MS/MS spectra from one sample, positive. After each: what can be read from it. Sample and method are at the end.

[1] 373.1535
43.0543, 25 = C3H7+ / 59.9293, 18 / 67.0530, 30 = C5H7+ / 68.8994, 4 / 69.0688, 100 = C5H9+ /
69.0989, 4 / 95.0836, 20 / 143.8910, 5 / 168.0795, 9 = C12H10N+ / 204.8650, 16
-> Ion formula probably C21H22N2NaO3+. This ion alone may not settle the call. (p = 0.55). RT 456 s.

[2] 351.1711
57.9339, 5 / 98.0589, 5 = C5H8NO+ / 139.0368, 4 / 140.0699, 6 = C7H10NO2+ / 178.0871, 20 /
196.0971, 85 = C10H14NO3+ / 196.1123, 100 = C14H14N+ / 279.1575, 4 / 333.1569, 4 = C21H21N2O2+ (H2O lost) / 351.1700, 22 = precursor
-> Likely formula C21H22N2O3 ([M+H]+, ion C21H23N2O3+). (p = 0.71). RT 466 s.

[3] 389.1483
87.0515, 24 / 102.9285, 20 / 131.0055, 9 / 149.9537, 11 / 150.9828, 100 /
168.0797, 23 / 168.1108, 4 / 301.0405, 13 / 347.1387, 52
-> Ion formula probably C21H22N2NaO4+. This ion alone may not settle the call. Some main peaks are unassigned, so the spectrum may be mixed. RT 490 s.

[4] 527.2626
247.0933, 2 = C12H16NaO4+ / 309.1454, 2 / 327.1196, 3 / 353.1384, 2 / 385.1606, 3 /
427.1747, 4 / 427.2436, 5 / 451.2450, 14 / 495.2343, 22 = C27H36NaO7+ (CH4O lost) / 527.2607, 100 = precursor
-> Likely formula C28H40O8 ([M+Na]+, ion C28H40NaO8+). (p = 0.71). RT 446 s.

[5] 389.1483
43.0172, 80 = C2H3O+ / 60.0438, 98 = C2H6NO+ / 67.0530, 91 = C5H7+ / 70.0283, 43 = C3H4NO+ / 81.0699, 51 = C6H9+ /
98.0586, 100 = C5H8NO+ / 131.0852, 87 = C10H11+ / 248.9930, 5 / 277.7035, 17 / 389.1487, 40 = precursor
-> Ion formula probably C21H22N2NaO4+. This ion alone may not settle the call. (p = 0.89). RT 478 s.

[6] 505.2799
109.0997, 17 = C8H13+ / 125.0962, 100 = C8H13O+ / 147.0434, 24 = C9H7O2+ / 187.0747, 16 = C12H11O2+ / 189.0909, 17 = C12H13O2+ /
243.1392, 22 / 253.1228, 24 = C17H17O2+ / 289.1421, 19 = C17H21O4+ / 437.2150, 20 = C23H33O8+ (C5H8 lost) / 505.2797, 73 = precursor
-> Ion formula probably C28H41O8+. This ion alone may not settle the call. (p = 0.83). RT 446 s.

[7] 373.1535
60.0440, 27 = C2H6NO+ / 71.0496, 3 = C4H7O+ / 99.0846, 6 / 182.9757, 8 / 189.1644, 27 /
217.0873, 6 / 253.2546, 24 / 317.0907, 60 = C17H14N2NaO3+ (C4H8 lost) / 317.3435, 3 / 373.1542, 100 = precursor
-> Ion formula probably C21H22N2NaO3+. This ion alone may not settle the call. (p = 0.58). RT 455 s.

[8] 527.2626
133.1024, 50 / 196.1109, 42 / 257.0800, 100 = C15H13O4+ / 306.0200, 43 / 309.1461, 80 /
327.1204, 95 / 353.1368, 99 = C19H22NaO5+ / 425.1523, 57 / 427.2432, 64 = C24H36NaO5+ / 495.2385, 46
-> Ion formula probably C28H40NaO8+. This scan alone may not settle the call. (p = 0.87). RT 450 s.

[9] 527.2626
152.0461, 42 = C8H8O3+• / 228.0744, 35 = C12H13NaO3+• / 285.0739, 100 / 309.1453, 78 / 327.1209, 100 /
353.1371, 91 = C19H22NaO5+ / 427.1706, 87 = C22H28NaO7+ / 441.1859, 44 = C23H30NaO7+ (C5H10O lost) / 451.2447, 36 / 527.2583, 35 = precursor
-> Ion formula probably C28H40NaO8+. This scan alone may not settle the call. (p = 0.88). RT 446 s.

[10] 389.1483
55.0536, 23 = C4H7+ / 70.0286, 23 = C3H4NO+ / 87.0548, 40 = C3H7N2O+ / 95.0836, 45 / 95.1105, 2 /
118.9205, 100 / 118.9673, 3 / 179.0914, 53 / 186.8953, 4 / 197.0811, 32 = C10H13O4+
-> Ion formula probably C21H22N2NaO4+. This ion alone may not settle the call. (p = 0.81). RT 471 s.

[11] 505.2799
55.0533, 52 = C4H7+ / 57.0329, 32 = C3H5O+ / 69.0344, 31 = C4H5O+ / 95.0474, 43 / 107.0489, 38 = C7H7O+ /
111.0453, 35 / 125.0961, 100 = C8H13O+ / 131.0842, 67 = C10H11+ / 147.0427, 57 = C9H7O2+ / 239.1083, 30
-> Ion formula probably C28H41O8+. This ion alone may not settle the call. (p = 0.84). RT 447 s.

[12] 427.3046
60.0440, 30 / 67.0535, 30 = C5H7+ / 71.0831, 29 / 81.0699, 35 = C6H9+ / 83.0488, 88 = C5H7O+ /
85.0290, 34 = C4H5O2+ / 95.0854, 51 = C7H11+ / 123.1170, 76 = C9H15+ / 129.0543, 100 = C6H9O3+ / 356.2438, 49
-> Ion formula probably C24H43O6+. This scan alone may not settle the call. (p = 0.85). RT 458 s.
Candidates, with the chance of each: CCCCCC=CCC=CCCCCCCCC(=O)OC(CO)C1OCC(O)C1O as [M+H]+, p=7%; CCCCCCC(O)CC=CCCCCCCCC(=O)OC(CO)C1OCC(O)C1O as [M+H-H2O]+, p=3%; not listed, p=90%

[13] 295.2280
95.0839, 15 / 123.0418, 17 / 133.1011, 31 = C10H13+ / 149.1305, 60 / 151.1114, 20 = C10H15O+ /
191.1784, 29 = C14H23+ / 221.1498, 20 / 241.1937, 25 = C18H25+ (3 H2O lost) / 259.2022, 23 / 277.2159, 100 = C18H29O2+ (H2O lost)
-> Likely formula C18H30O3 ([M+H]+, ion C18H31O3+). (p = 0.88). RT 462 s.

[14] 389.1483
57.0689, 43 = C4H9+ / 80.0495, 100 = C5H6N+ / 80.0770, 10 / 136.9296, 51 / 166.8719, 43
-> Likely formula C21H22N2O4 ([M+Na]+, ion C21H22N2NaO4+). This ion alone may not settle the call. (p = 0.85). RT 469 s.

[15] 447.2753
55.0173, 23 = C3H3O+ / 69.0689, 25 = C5H9+ / 81.0329, 95 = C5H5O+ / 121.0648, 22 = C8H9O+ / 125.0953, 56 = C8H13O+ /
139.1100, 29 / 161.0583, 22 = C10H9O2+ / 167.1073, 46 = C10H15O2+ / 287.1655, 100 / 305.1733, 22 = C18H25O4+
-> Ion formula probably C26H39O6+. This scan alone may not settle the call. (p = 0.83). RT 461 s.

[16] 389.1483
60.0443, 43 = C2H6NO+ / 70.0277, 26 = C3H4NO+ / 75.0254, 23 / 81.0698, 60 = C6H9+ / 81.0946, 3 /
87.0549, 100 = C3H7N2O+ / 118.9203, 8 / 152.0622, 15 = C12H8+• / 254.0411, 36 = C12H9NNaO4+ / 290.2846, 41
-> Ion formula probably C21H22N2NaO4+. This ion alone may not settle the call. (p = 0.72). RT 484 s.

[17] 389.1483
60.0439, 37 = C2H6NO+ / 99.9802, 39 / 110.0583, 19 = C4H9NNaO+ / 149.0622, 56 / 161.1075, 100 = C10H13N2+ /
229.0716, 73 = C14H10N2Na+ / 263.1331, 21 / 264.0726, 26
-> Likely formula C21H22N2O4 ([M+Na]+, ion C21H22N2NaO4+). This ion alone may not settle the call. (p = 0.70). RT 460 s.

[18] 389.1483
60.0439, 92 = C2H6NO+ / 70.0281, 98 = C3H4NO+ / 81.0696, 27 = C6H9+ / 84.0434, 46 = C4H6NO+ / 95.0869, 100 /
95.1306, 5 / 165.9979, 16 = C4H3N2NaO4+• / 229.0827, 30 = C12H14NaO3+
-> Likely formula C21H22N2O4 ([M+Na]+, ion C21H22N2NaO4+). This ion alone may not settle the call. (p = 0.80). RT 455 s.

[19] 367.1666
43.0166, 16 = C2H3O+ / 67.0547, 18 = C5H7+ / 140.0724, 11 / 144.0942, 14 / 158.0965, 16 = C11H12N+ /
160.0761, 100 = C10H10NO+ / 161.0789, 15 / 169.0891, 10 = C12H11N+• / 184.0757, 12 = C12H10NO+ / 226.1213, 24 = C15H16NO+
-> Likely formula C21H22N2O4 ([M+H]+, ion C21H23N2O4+). (p = 0.74). RT 487 s.

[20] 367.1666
55.0171, 10 = C3H3O+ / 83.0485, 14 = C5H7O+ / 160.0759, 100 = C10H10NO+ / 184.0732, 25 = C9H12O4+• / 192.0646, 9 = C10H10NO3+ /
198.0909, 10 = C13H12NO+ / 211.1001, 13 / 226.1216, 11 = C15H16NO+ / 238.1207, 15 = C16H16NO+ / 266.1193, 10
-> Likely formula C21H22N2O4 ([M+H]+, ion C21H23N2O4+). (p = 0.72). RT 465 s.

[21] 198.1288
97.9457, 5 / 154.0660, 13 / 156.0806, 30 = C11H10N+ (C3H6 lost) / 156.9615, 9 / 183.0995, 2 /
198.1281, 100 = precursor
-> Likely formula C14H15N ([M+H]+, ion C14H16N+). (p = 0.90). RT 449 s.
Candidates, with the chance of each: 2-phenyl-5-propan-2-ylpyridine, CC(C)c1ccc(-c2ccccc2)nc1 as [M+H]+, p=10%; 4-phenyl-1-propylpyridin-1-ium, CCC[n+]1ccc(-c2ccccc2)cc1 as [M]+, p=4%; not listed, p=86%

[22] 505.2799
81.0328, 25 = C5H5O+ / 107.0483, 32 = C7H7O+ / 125.0961, 100 = C8H13O+ / 137.0959, 23 = C9H13O+ / 147.0436, 27 = C9H7O2+ /
159.0804, 29 = C11H11O+ / 181.0861, 32 = C10H13O3+ / 189.0916, 24 = C12H13O2+ / 243.1383, 27 = C16H19O2+ / 271.1328, 25 = C17H19O3+
-> Ion formula probably C28H41O8+. This ion alone may not settle the call. (p = 0.79). RT 443 s.

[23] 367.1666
108.0446, 16 = C6H6NO+ / 124.0747, 18 = C7H10NO+ / 140.0696, 21 = C7H10NO2+ / 148.0754, 30 = C9H10NO+ / 158.0968, 31 = C11H12N+ /
160.0762, 100 = C10H10NO+ / 161.0788, 14 / 226.1219, 50 = C15H16NO+ / 227.8334, 23 / 265.1325, 13 = C17H17N2O+
-> Likely formula C21H22N2O4 ([M+H]+, ion C21H23N2O4+). (p = 0.76). RT 472 s.

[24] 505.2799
69.0690, 26 = C5H9+ / 81.0330, 24 = C5H5O+ / 91.0534, 31 = C7H7+ / 107.0482, 38 = C7H7O+ / 111.0430, 25 = C6H7O2+ /
125.0958, 100 = C8H13O+ / 137.0958, 25 = C9H13O+ / 147.0445, 22 = C9H7O2+ / 159.0808, 22 = C11H11O+ / 181.0869, 44
-> Ion formula probably C28H41O8+. This ion alone may not settle the call. (p = 0.74). RT 443 s.

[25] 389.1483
57.0691, 84 = C4H9+ / 60.0438, 42 = C2H6NO+ / 67.0529, 26 = C5H7+ / 79.0534, 50 = C6H7+ / 81.0689, 100 = C6H9+ /
86.0320, 16 / 144.0777, 84 = C8H11NNa+ / 160.0628, 26 = C9H8N2O+• / 207.0307, 62 / 389.1432, 26 = precursor
-> Likely formula C21H22N2O4 ([M+Na]+, ion C21H22N2NaO4+). This ion alone may not settle the call. (p = 0.80). RT 452 s.

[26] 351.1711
98.0588, 3 / 135.0798, 4 / 140.0708, 6 = C7H10NO2+ / 154.0651, 7 = C11H8N+ / 178.0856, 7 = C10H12NO2+ /
181.0870, 4 / 196.0967, 59 = C10H14NO3+ / 196.1111, 100 = C14H14N+ / 197.1003, 3 / 351.1702, 10 = precursor
-> Likely formula C21H22N2O3 ([M+H]+, ion C21H23N2O3+). (p = 0.71). RT 465 s.

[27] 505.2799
107.0482, 24 = C7H7O+ / 111.0433, 67 = C6H7O2+ / 119.0486, 28 = C8H7O+ / 125.0954, 100 = C8H13O+ / 137.0595, 31 = C8H9O2+ /
147.0431, 29 = C9H7O2+ / 159.0805, 22 = C11H11O+ / 203.1052, 19 = C13H15O2+ / 261.1479, 19 = C16H21O3+ / 277.1045, 26 = C15H17O5+
-> Ion formula probably C28H41O8+. This ion alone may not settle the call. (p = 0.82). RT 447 s.

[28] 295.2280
43.0530, 100 = C3H7+ / 53.0386, 46 = C4H5+ / 55.0534, 87 = C4H7+ / 69.0695, 29 = C5H9+ / 81.0333, 42 = C5H5O+ /
81.0699, 78 = C6H9+ / 95.0496, 84 = C6H7O+ / 117.0693, 75 = C9H9+ / 123.0816, 30 / 249.0657, 32
-> Likely formula C18H30O3 ([M+H]+, ion C18H31O3+). Class: Hydroxy acids and derivatives. (p = 0.99). RT 462 s.
Candidates for C18H30O3 [M+H]+, with the chance of each: 8-(5-hexylfuran-2-yl)octanoic acid, CCCCCCc1ccc(CCCCCCCC(=O)O)o1, p=11%; not listed, p=89%

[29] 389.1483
60.0439, 14 = C2H6NO+ / 88.0383, 61 = C3H6NO2+ / 136.9312, 100 / 154.0644, 74 = C11H8N+ / 261.2415, 8
-> Likely formula C21H22N2O4 ([M+Na]+, ion C21H22N2NaO4+). This ion alone may not settle the call. (p = 0.85). RT 464 s.

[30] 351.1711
70.0643, 2 / 154.0653, 1 / 196.0977, 25 = C10H14NO3+ / 196.1114, 41 = C14H14N+ / 197.0966, 1 /
295.1082, 2 = C17H15N2O3+ (C4H8 lost) / 295.1401, 1 / 316.1305, 1 / 333.1605, 1 / 351.1701, 100 = precursor
-> Likely formula C21H22N2O3 ([M+H]+, ion C21H23N2O3+). (p = 0.72). RT 462 s.

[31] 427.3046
67.0532, 25 = C5H7+ / 69.0335, 26 = C4H5O+ / 75.0435, 10 = C3H7O2+ / 83.0844, 6 = C6H11+ / 97.1001, 21 = C7H13+ /
111.1154, 13 = C8H15+ / 139.1116, 7 = C9H15O+ / 245.2268, 6 / 263.2349, 58 / 409.2942, 100
-> Ion formula probably C20H39N6O4+. (p = 0.57). RT 458 s.

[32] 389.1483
44.0495, 22 = C2H6N+ / 87.0540, 80 = C3H7N2O+ / 93.0689, 100 = C7H9+ / 93.1222, 6 / 134.9871, 4 /
136.9303, 71 / 164.0311, 98 = C6H7NNaO3+ / 164.0672, 3 / 210.0932, 71 / 210.1320, 3
-> Likely formula C21H22N2O4 ([M+Na]+, ion C21H22N2NaO4+). This ion alone may not settle the call. (p = 0.84). RT 473 s.

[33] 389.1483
60.0440, 100 = C2H6NO+ / 87.0555, 33 = C3H7N2O+ / 213.0680, 30 / 317.8540, 20 / 389.1490, 47 = precursor
-> Ion formula probably C21H22N2NaO4+. This ion alone may not settle the call. (p = 0.79). RT 486 s.

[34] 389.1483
43.0166, 17 = C2H3O+ / 60.0443, 100 = C2H6NO+ / 81.0667, 18 / 171.0360, 36 = C4H8N2NaO4+ / 184.0055, 11 /
207.0349, 20
-> Likely formula C21H22N2O4 ([M+Na]+, ion C21H22N2NaO4+). This ion alone may not settle the call. (p = 0.77). RT 447 s.

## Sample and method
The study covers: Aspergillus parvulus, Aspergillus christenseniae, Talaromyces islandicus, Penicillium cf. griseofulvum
Instrument: 6545 Q-TOF LC/MS
Study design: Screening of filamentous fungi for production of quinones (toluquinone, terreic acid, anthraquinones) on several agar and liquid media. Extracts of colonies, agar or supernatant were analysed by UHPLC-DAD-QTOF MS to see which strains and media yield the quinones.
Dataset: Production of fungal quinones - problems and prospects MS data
